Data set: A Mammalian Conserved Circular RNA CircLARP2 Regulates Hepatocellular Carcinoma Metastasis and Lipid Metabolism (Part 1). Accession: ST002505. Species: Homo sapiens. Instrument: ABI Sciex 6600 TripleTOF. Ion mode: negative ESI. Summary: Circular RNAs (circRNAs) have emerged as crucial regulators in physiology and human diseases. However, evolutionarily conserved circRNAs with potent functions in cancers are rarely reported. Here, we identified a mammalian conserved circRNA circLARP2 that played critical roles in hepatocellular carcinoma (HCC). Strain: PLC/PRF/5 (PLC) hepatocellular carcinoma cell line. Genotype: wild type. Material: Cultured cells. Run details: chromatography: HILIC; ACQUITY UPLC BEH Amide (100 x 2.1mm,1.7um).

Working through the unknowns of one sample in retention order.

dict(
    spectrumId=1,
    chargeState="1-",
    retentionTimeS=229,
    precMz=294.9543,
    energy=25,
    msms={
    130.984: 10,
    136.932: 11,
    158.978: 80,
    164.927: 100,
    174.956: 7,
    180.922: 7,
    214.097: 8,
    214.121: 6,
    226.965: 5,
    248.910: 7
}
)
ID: Likely inorganic or metal-containing ion. Confidence 0.80. The spectrum may be mixed.

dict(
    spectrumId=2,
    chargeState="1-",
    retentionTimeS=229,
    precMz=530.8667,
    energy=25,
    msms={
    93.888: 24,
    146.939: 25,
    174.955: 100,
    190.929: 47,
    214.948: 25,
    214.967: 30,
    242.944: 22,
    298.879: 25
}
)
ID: Likely inorganic or metal-containing ion. Confidence 0.80.

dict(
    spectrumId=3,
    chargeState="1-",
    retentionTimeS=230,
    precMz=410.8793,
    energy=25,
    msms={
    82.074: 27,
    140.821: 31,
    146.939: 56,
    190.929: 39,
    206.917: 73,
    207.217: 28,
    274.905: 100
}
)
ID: Likely inorganic or metal-containing ion. Confidence 0.80.

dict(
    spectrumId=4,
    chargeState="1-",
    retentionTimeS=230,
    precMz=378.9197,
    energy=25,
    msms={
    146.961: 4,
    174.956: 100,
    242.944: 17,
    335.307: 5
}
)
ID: Likely inorganic or metal-containing ion. Confidence 0.80.

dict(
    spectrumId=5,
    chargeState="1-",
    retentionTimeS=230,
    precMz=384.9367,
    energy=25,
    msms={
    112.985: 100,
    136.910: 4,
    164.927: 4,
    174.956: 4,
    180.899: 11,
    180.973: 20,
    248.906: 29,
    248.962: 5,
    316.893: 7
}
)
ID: Likely inorganic or metal-containing ion. Confidence 0.80.

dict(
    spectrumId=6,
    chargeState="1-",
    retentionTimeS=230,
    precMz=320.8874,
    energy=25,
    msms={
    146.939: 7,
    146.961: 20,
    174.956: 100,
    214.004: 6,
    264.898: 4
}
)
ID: Likely inorganic or metal-containing ion. Confidence 0.80.

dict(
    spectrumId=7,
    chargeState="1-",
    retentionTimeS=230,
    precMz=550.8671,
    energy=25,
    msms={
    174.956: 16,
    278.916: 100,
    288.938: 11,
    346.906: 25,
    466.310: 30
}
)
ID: Likely inorganic or metal-containing ion. Confidence 0.65.

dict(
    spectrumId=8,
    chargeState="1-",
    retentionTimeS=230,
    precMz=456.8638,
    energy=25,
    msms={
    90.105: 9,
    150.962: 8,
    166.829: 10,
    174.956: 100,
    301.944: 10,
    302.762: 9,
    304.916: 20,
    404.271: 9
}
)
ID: Likely inorganic or metal-containing ion. A better scan would help confirm this. Confidence 0.78.

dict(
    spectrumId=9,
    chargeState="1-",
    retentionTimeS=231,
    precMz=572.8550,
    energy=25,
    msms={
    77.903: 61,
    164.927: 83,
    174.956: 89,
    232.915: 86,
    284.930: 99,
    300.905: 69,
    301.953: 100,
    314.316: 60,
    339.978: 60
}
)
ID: Likely inorganic or metal-containing ion. Confidence 0.65.

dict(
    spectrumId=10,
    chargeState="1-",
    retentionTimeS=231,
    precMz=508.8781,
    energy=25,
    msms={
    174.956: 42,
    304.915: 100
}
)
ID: Likely inorganic or metal-containing ion. Confidence 0.65.

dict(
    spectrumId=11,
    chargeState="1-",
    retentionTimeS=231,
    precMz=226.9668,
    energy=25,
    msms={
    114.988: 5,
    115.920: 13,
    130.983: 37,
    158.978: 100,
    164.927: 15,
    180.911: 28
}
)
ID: Likely inorganic or metal-containing ion. Confidence 0.80.

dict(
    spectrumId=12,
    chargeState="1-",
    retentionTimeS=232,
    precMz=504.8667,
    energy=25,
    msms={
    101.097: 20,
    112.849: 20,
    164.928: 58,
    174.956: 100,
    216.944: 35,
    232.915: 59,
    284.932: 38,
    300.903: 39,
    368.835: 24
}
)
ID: Likely inorganic or metal-containing ion. Confidence 0.80.

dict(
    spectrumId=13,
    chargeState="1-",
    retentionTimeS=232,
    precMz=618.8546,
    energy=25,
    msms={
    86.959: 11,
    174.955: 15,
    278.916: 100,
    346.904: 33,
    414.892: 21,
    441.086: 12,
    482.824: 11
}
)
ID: Likely inorganic or metal-containing ion. Confidence 0.80.

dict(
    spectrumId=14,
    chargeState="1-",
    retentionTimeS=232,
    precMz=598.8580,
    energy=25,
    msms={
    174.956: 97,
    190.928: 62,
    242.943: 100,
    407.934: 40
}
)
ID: Likely inorganic or metal-containing ion. Confidence 0.80.

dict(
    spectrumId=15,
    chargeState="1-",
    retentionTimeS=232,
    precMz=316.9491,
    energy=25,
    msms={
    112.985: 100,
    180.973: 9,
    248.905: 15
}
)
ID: Likely inorganic or metal-containing ion. Confidence 0.80.
